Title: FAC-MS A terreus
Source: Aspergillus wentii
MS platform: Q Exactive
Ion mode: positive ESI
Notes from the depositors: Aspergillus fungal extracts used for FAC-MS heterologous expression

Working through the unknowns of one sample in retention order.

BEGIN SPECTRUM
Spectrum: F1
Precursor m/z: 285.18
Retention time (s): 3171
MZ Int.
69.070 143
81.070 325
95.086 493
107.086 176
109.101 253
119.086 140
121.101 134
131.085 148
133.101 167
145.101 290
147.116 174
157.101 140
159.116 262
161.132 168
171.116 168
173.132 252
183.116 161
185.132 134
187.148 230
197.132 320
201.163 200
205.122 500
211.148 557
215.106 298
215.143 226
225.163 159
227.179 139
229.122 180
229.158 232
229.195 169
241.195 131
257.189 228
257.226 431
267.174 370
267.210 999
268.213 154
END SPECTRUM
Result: Small ions: 147.116 C11H15+, 133.101 C10H13+, 119.086 C9H11+, 109.101 C8H13+, 107.086 C8H11+, 95.086 C7H11+. No confident formula. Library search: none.

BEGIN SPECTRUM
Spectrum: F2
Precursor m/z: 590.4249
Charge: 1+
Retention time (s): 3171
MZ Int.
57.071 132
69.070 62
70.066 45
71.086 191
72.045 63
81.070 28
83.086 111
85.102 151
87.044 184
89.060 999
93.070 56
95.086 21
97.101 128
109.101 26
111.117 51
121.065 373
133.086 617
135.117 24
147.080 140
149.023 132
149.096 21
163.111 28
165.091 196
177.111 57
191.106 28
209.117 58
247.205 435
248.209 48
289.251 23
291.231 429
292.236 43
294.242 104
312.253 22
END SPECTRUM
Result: Small ions: 133.086 C6H13O3+, 121.065 C8H9O+, 111.117 C8H15+, 97.101 C7H13+, 93.070 C7H9+, 89.060 C4H9O2+, 87.044 C4H7O2+, 83.086 C6H11+. Possible markers: 133.086 (polyethylene glycol unit), 89.060 (polyethylene glycol unit). No confident formula. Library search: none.

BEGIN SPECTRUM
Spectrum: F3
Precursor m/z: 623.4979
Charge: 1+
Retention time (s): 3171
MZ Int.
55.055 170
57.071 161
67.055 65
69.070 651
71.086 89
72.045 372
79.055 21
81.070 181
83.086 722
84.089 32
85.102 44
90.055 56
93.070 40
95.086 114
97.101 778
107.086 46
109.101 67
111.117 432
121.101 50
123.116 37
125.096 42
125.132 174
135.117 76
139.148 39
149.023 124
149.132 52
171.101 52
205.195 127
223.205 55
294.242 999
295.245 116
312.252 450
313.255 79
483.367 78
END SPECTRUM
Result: Small ions: 171.101 C9H15O3+, 149.132 C11H17+, 135.117 C10H15+, 125.132 C9H17+, 111.117 C8H15+, 109.101 C8H13+, 97.101 C7H13+, 95.086 C7H11+, 90.055 C3H8NO2+. No confident formula. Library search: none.
